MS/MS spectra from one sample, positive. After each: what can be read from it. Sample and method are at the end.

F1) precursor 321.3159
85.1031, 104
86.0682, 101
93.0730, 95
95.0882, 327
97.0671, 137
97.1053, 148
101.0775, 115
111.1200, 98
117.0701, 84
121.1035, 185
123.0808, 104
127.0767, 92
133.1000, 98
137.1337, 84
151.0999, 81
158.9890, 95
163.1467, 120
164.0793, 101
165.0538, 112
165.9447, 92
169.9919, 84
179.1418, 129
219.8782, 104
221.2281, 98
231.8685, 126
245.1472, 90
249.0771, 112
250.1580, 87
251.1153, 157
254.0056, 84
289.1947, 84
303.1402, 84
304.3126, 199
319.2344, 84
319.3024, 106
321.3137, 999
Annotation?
No formula scored well. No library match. Observed at 706 s.

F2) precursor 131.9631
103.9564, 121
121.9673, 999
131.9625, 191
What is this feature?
Likely inorganic or metal-containing ion. Estimated probability 0.80. Observed at 700 s.

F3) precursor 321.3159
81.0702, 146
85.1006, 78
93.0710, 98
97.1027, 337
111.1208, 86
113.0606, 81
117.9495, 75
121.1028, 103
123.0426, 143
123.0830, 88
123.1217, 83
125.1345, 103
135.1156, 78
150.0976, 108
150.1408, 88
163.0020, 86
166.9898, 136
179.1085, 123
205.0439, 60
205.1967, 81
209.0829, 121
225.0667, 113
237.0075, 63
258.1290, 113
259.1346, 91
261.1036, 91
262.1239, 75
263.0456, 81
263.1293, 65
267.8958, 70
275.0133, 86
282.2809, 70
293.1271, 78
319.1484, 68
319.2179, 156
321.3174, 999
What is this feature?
Tentative composition C22H41O+. Observed at 708 s.

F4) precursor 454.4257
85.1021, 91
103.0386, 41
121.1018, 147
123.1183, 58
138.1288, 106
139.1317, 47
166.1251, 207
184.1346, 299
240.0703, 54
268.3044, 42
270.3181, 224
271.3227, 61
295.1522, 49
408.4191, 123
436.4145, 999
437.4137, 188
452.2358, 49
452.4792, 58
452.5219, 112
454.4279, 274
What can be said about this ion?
Tentative composition C28H56NO3+. A better scan would help confirm this. Observed at 705 s.

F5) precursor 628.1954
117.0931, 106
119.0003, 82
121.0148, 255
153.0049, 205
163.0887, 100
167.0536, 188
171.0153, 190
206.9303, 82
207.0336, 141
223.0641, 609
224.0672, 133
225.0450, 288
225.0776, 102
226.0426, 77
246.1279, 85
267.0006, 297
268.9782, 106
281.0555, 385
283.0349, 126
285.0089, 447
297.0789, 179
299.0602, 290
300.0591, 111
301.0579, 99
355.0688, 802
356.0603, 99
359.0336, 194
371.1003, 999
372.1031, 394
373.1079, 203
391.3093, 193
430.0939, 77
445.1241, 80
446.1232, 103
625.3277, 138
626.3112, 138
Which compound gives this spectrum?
Likely siloxane background ion. A better scan would help confirm this. Estimated probability 0.90. Observed at 694 s.

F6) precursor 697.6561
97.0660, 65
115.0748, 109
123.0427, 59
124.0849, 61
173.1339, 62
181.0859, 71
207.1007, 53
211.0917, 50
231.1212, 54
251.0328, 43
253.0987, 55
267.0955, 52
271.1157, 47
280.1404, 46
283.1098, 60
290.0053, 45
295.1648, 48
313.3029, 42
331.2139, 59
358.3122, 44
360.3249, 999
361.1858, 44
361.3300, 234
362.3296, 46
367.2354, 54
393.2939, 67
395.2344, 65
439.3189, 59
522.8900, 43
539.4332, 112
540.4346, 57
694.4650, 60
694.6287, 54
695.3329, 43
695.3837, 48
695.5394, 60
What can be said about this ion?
No formula scored well. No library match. Observed at 698 s.

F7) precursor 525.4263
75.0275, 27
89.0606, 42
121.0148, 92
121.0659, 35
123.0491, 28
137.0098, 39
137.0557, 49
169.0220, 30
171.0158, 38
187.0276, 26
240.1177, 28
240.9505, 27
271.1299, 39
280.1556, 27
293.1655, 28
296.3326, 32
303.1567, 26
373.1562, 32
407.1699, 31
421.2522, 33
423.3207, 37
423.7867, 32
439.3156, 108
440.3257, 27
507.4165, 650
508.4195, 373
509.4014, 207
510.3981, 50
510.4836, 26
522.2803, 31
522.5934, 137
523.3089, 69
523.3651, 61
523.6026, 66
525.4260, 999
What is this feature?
No formula scored well. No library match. Observed at 699 s.

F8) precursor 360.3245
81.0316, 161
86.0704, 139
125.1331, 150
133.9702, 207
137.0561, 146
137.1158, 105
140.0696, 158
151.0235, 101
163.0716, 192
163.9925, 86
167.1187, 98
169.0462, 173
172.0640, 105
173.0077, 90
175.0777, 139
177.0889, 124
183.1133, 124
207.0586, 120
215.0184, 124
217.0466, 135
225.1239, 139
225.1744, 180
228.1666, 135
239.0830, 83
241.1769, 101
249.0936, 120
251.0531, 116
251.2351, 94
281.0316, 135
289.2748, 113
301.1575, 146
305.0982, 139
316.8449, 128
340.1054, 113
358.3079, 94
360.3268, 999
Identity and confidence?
Tentative composition C22H43NNaO+. Another ion of the same compound would help confirm this. Much of the strong signal is not assigned to this ion. Observed at 706 s.

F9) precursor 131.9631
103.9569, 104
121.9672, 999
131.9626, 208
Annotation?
Likely inorganic or metal-containing ion. Estimated probability 0.80. Observed at 701 s.

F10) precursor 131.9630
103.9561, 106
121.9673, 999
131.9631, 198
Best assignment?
Likely inorganic or metal-containing ion. A better scan would help confirm this. Estimated probability 0.76. Observed at 702 s.

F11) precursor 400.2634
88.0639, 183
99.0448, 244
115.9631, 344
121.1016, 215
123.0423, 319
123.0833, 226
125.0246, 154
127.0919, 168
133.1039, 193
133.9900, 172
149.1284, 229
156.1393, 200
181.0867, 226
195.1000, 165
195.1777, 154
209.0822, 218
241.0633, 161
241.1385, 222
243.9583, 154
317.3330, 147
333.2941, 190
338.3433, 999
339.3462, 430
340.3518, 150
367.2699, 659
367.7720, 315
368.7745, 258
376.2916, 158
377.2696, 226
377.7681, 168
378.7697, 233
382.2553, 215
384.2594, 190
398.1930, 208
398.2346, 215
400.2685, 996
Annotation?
Losses from the precursor: H2O to 382.2553. No formula scored well. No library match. Observed at 692 s.

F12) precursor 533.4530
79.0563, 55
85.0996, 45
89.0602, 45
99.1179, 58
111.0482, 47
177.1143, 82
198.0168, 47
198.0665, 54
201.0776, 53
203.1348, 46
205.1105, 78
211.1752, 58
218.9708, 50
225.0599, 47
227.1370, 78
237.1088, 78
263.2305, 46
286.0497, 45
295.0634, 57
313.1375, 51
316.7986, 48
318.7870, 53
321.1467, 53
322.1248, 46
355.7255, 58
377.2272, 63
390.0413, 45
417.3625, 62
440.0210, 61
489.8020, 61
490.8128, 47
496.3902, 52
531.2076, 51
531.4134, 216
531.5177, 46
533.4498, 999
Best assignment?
No formula scored well. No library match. Observed at 692 s.

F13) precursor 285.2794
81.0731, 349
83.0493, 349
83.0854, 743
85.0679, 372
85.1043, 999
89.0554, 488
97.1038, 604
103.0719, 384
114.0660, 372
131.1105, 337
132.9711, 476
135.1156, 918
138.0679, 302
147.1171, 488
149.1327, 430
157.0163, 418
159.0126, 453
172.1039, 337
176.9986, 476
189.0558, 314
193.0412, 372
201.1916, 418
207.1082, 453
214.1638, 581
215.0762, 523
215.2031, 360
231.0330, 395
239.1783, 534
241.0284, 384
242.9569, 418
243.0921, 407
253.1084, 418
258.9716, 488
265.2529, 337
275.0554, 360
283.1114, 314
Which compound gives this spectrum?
Tentative composition C18H37O2+. Observed at 700 s.

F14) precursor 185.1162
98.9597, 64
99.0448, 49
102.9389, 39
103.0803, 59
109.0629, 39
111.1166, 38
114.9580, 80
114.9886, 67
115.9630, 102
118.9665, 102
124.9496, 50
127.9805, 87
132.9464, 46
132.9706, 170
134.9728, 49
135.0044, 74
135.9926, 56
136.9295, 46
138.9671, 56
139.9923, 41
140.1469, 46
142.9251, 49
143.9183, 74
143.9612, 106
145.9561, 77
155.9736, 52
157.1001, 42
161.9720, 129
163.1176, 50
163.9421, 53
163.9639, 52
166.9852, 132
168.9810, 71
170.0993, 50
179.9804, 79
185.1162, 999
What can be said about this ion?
Losses from the precursor: C2H2O3 to 111.1166. No formula scored well. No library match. Observed at 703 s.

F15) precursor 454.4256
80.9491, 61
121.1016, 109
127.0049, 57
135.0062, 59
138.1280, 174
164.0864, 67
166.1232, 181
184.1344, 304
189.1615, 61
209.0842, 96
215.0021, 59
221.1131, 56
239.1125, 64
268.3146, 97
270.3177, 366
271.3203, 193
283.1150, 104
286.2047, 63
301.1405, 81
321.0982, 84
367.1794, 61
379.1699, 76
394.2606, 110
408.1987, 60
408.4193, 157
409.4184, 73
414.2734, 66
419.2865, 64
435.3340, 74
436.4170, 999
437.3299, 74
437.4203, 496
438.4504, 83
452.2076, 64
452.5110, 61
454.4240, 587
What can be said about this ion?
Losses from the precursor: H2O to 436.4170. No formula scored well. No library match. Observed at 704 s.

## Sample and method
Instrument: maXis 4G
Run type: blank
Dataset: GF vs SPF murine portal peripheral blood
Tags: blood, mouse, bile acids, portal, peripheral, SPF
